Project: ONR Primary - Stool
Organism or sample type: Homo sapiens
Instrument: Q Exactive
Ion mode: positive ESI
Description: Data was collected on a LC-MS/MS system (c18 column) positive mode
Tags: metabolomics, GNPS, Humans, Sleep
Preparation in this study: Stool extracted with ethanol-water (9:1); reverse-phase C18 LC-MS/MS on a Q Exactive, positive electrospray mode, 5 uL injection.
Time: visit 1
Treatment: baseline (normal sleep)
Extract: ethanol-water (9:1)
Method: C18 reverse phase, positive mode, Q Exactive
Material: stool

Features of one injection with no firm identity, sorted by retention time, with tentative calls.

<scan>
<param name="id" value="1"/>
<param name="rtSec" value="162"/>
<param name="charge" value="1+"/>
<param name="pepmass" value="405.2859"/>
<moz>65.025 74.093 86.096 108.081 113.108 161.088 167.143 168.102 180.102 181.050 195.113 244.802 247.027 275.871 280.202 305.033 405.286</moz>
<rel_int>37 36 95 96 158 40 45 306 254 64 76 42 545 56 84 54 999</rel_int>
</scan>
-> By mass alone: 167.143 C11H19O+, 113.108 C6H13N2+, 108.081 C7H10N+, 86.096 C5H12N+.

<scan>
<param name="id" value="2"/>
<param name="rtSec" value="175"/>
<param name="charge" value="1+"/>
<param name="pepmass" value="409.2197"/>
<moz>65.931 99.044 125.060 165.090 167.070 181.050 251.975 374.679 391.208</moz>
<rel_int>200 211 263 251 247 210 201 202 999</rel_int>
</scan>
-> By mass alone: 125.060 C7H9O2+, 99.044 C5H7O2+. Ranked ion formulas (unconfirmed): C20H34NaO7+ (score 0.45, explains 61%).

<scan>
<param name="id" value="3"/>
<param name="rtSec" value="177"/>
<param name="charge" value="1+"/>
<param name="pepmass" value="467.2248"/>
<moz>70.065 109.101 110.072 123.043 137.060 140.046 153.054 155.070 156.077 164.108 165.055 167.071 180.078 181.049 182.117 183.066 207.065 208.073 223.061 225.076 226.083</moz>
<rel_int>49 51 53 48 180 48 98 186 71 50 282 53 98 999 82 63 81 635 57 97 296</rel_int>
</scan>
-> Tentative composition C19H40KO10+. This ion alone may not settle the call.
Annotated peaks: 109.101 = C8H13+; 123.043 = C7H7O2+; 137.060 = C8H9O2+; 153.054 = C8H9O3+; 155.070 = C8H11O3+; 165.055 = C9H9O3+; 167.071 = C9H11O3+; 181.049 = C9H9O4+; 183.066 = C9H11O4+; 207.065 = C11H11O4+; 208.073 = C11H12O4+•; 225.076 = C11H13O5+; 226.083 = C11H14O5+•
